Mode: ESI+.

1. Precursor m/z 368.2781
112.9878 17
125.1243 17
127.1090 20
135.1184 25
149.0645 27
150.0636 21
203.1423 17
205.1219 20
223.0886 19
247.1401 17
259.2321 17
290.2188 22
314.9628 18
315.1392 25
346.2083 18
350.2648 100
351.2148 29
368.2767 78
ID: Ion formula probably C21H38NO4+. A better scan would help confirm this. Some main peaks are unassigned, so the spectrum may be mixed. Observed at 292 s.

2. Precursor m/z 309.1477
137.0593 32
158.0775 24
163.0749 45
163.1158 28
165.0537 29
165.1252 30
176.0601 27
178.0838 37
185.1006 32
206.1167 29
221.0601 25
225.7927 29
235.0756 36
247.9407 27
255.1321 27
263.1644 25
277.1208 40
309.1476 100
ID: Ion formula probably C20H21O3+. A better scan would help confirm this. Some main peaks are unassigned, so the spectrum may be mixed. Observed at 296 s.

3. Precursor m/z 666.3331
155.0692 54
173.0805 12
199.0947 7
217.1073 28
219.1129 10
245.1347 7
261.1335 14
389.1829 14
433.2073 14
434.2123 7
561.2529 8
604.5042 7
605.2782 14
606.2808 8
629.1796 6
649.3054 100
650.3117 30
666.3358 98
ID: Ion C30H52NO15+, likely [M+NH4]+ of C30H48O15; structure open. Likely class: Carboxylic acids and derivatives. A better scan would help confirm this. Observed at 299 s.
Assigned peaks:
- m/z 155.0692 C8H11O3+
- m/z 173.0805 C8H13O4+
- m/z 199.0947 C10H15O4+
- m/z 217.1073 C10H17O5+
- m/z 261.1335 C12H21O6+
- m/z 389.1829 C18H29O9+
- m/z 433.2073 C20H33O10+
- m/z 561.2529 C26H41O13+
- m/z 605.2782 C28H45O14+ (C2H7NO lost)
- m/z 649.3054 C30H49O15+ (NH3 lost)
- m/z 666.3358 C30H52NO15+ precursor
Ranked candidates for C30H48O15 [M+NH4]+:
- O=C1CCCCC(=O)OCCOCCOC(=O)CCCCC(=O)OCCOCCOC(=O)CCCCC(=O)OCCOCCO1 (in silico) 0.17
- other 0.83

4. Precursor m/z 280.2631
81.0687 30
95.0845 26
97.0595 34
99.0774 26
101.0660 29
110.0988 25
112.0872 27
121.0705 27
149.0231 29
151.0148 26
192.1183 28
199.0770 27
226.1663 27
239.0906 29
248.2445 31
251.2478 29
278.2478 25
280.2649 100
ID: Ion formula probably C18H34NO+. A better scan would help confirm this. Some main peaks are unassigned, so the spectrum may be mixed. Observed at 299 s.

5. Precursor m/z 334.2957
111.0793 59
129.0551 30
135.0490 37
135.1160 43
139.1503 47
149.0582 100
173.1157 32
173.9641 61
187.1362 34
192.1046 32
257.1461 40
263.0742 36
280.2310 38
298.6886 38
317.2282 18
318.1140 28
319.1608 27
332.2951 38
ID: Ion formula probably C18H40NO4+. A better scan would help confirm this. Some main peaks are unassigned, so the spectrum may be mixed. Observed at 299 s.

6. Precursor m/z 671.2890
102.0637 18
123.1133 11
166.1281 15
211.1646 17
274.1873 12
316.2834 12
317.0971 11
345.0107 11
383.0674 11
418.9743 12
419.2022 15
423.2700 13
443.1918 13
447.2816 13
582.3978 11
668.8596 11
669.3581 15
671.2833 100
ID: Composition C30H48NaO15+; not identified further. This ion alone may not settle the call. Observed at 300 s.

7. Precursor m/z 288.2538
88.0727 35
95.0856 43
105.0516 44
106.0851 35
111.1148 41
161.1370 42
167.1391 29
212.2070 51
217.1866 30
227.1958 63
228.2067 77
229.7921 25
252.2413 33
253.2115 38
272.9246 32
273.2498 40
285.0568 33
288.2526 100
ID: [M+H]+ of C16H33NO3; a weak lead is Lauryl diethanolamide, CCCCCCCCCCCC(=O)N(CCO)CCO or something close to it. Some main peaks are unassigned, so the spectrum may be mixed. Observed at 301 s.

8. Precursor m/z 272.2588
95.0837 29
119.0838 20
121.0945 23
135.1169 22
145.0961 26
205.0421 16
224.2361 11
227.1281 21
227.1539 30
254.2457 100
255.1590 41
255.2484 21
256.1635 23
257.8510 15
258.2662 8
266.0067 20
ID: Ion formula probably C16H34NO2+. Some main peaks are unassigned, so the spectrum may be mixed. Observed at 304 s.

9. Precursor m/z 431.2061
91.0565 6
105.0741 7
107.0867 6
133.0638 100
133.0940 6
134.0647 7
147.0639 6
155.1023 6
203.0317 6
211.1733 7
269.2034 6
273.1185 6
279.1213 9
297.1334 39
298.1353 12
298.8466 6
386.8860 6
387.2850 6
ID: Ion formula probably C24H31O7+. Observed at 306 s.
Assigned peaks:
- m/z 107.0867 C8H11+
- m/z 133.0638 C9H9O+
- m/z 147.0639 C6H11O4+
- m/z 279.1213 C15H19O5+
- m/z 297.1334 C15H21O6+

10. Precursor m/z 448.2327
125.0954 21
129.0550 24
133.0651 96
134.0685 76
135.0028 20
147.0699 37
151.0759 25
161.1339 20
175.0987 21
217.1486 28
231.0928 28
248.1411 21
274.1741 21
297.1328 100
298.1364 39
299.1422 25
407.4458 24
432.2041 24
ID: Ion formula probably C24H34NO7+. This ion alone may not settle the call. Observed at 306 s.
Assigned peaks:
- m/z 125.0954 C8H13O+
- m/z 129.0550 C6H9O3+
- m/z 133.0651 C9H9O+
- m/z 151.0759 C9H11O2+
- m/z 297.1328 C15H21O6+
- m/z 299.1422 C22H19O+
- m/z 432.2041 C23H30NO7+ (CH4 lost)

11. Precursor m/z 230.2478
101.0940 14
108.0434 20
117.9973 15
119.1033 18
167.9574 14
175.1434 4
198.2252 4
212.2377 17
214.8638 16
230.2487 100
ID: Ion formula probably C14H32NO+. Observed at 311 s.

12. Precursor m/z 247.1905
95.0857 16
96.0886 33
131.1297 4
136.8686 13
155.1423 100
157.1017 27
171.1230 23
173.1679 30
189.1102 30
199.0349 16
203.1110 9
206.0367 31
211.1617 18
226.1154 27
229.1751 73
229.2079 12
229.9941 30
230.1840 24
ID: Tentatively the lipid MG 10:0 (C13H26O4, [M+H]+). Some main peaks are unassigned, so the spectrum may be mixed. Observed at 312 s.

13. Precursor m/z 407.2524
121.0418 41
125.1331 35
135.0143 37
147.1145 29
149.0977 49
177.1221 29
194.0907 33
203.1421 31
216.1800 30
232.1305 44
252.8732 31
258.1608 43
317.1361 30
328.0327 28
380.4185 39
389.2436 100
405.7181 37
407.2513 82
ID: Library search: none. No formula scored well. Precursor loses H2O to 389.2436. Fragments with one fitting formula: 125.1331 C9H17+. Observed at 313 s.

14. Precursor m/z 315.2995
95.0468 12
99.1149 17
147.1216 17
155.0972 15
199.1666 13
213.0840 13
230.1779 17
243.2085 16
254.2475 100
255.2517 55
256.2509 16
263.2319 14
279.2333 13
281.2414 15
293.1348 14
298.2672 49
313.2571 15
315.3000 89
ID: Ion formula probably C18H39N2O2+. This ion alone may not settle the call. Some main peaks are unassigned, so the spectrum may be mixed. Observed at 315 s.

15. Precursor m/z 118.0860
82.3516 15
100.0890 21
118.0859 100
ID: Ion formula probably C5H12NO2+. A better scan would help confirm this. Observed at 315 s.

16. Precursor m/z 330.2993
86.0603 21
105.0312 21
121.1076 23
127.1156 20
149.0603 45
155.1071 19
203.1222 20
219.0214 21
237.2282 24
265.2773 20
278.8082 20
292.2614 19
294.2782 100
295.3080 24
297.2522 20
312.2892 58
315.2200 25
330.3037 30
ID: Ion formula probably C19H40NO3+. Some main peaks are unassigned, so the spectrum may be mixed. Observed at 316 s.

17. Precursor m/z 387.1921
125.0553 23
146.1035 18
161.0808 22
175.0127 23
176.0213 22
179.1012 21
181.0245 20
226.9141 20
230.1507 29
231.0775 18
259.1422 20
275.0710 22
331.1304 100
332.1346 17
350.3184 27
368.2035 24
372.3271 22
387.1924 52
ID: [M+H]+ of C21H26N2O5; best candidate, uncertain: C#CCCCCC(=O)NC(=O)CC(NC(=O)CCc1ccc(C)cc1)C(=O)O. A better scan would help confirm this. Observed at 317 s.
Assigned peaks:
- m/z 125.0553 C2H9N2O4+
- m/z 161.0808 C7H13O4+
- m/z 179.1012 C6H15N2O4+
- m/z 181.0245 C7H5N2O4+
- m/z 231.0775 C12H11N2O3+
- m/z 259.1422 C15H19N2O2+
- m/z 331.1304 C17H19N2O5+ (C4H8 lost)
Ranked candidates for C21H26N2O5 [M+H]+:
- C#CCCCCC(=O)NC(=O)CC(NC(=O)CCc1ccc(C)cc1)C(=O)O 0.65
- other 0.35

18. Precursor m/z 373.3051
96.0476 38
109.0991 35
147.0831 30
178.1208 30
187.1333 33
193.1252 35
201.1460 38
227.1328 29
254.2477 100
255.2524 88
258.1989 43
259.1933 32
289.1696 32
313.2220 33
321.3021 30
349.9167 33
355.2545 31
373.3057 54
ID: Ion formula probably C20H41N2O4+. A better scan would help confirm this. Observed at 318 s.

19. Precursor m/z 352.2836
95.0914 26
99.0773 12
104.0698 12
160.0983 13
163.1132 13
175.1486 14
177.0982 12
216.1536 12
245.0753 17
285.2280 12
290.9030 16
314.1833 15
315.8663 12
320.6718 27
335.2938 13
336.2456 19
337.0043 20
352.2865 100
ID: Ion formula probably C21H38NO3+. A better scan would help confirm this. Some main peaks are unassigned, so the spectrum may be mixed. Observed at 318 s.

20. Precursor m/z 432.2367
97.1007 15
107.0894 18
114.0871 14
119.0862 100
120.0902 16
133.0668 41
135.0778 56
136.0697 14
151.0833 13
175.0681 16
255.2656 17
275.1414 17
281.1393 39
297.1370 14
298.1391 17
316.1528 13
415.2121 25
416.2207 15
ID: Ion formula probably C24H34NO6+. Observed at 320 s.

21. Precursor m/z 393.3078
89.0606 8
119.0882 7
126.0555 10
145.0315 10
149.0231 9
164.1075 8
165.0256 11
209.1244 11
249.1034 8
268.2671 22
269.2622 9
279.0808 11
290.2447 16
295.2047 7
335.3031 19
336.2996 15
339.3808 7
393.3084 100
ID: Ion formula probably C21H42N2NaO3+. This ion alone may not settle the call. Observed at 321 s.

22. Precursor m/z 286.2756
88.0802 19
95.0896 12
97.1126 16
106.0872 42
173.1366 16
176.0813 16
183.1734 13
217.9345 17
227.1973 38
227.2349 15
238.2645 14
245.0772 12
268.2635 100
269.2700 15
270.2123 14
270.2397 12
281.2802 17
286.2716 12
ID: Ion formula probably C17H36NO2+. Some main peaks are unassigned, so the spectrum may be mixed. Observed at 322 s.

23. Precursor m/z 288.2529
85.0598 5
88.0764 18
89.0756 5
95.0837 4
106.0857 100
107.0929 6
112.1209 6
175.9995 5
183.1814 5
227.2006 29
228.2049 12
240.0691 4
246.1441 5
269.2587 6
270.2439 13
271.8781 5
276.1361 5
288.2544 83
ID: [M+H]+ of C16H33NO3; a weak lead is Lauryl diethanolamide, CCCCCCCCCCCC(=O)N(CCO)CCO or something close to it. A better scan would help confirm this. Observed at 323 s.
Assigned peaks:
- m/z 88.0764 C4H10NO+
- m/z 106.0857 C4H12NO2+
- m/z 227.2006 C14H27O2+ (C2H7NO lost)
- m/z 270.2439 C16H32NO2+ (H2O lost)
- m/z 288.2544 C16H34NO3+ precursor
Ranked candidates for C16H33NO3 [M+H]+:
- Lauryl diethanolamide, CCCCCCCCCCCC(=O)N(CCO)CCO 0.52
- other 0.48

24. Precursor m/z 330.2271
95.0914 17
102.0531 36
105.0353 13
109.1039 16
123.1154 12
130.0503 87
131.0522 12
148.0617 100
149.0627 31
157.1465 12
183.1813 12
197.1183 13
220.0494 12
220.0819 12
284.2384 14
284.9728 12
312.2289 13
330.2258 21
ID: Likely glutamate dodecanoic acid, CCCCCCCCCCCC(=O)NC(CCC(=O)O)C(=O)O or a close isomer (C17H31NO5, [M+H]+). Observed at 324 s.

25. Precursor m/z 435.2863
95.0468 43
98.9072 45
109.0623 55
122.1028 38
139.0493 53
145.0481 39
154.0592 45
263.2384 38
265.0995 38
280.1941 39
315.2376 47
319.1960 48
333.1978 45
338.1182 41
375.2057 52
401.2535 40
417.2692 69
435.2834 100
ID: Ion formula probably C24H39N2O5+. A better scan would help confirm this. Observed at 325 s.
Assigned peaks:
- m/z 139.0493 C6H7N2O2+
- m/z 145.0481 C6H9O4+
- m/z 263.2384 C18H31O+
- m/z 333.1978 C22H25N2O+
- m/z 435.2834 C24H39N2O5+ precursor

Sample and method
Source: Homo sapiens
Instrument: maXis
Study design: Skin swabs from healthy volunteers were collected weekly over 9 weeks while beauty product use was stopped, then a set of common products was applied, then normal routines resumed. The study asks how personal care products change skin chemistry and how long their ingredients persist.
This injection: treatment: common beauty products applied; clinical group: healthy; material: skin swab, Face; time: week 5.5; method: C18 positive ESI, maXis Q-TOF
Study: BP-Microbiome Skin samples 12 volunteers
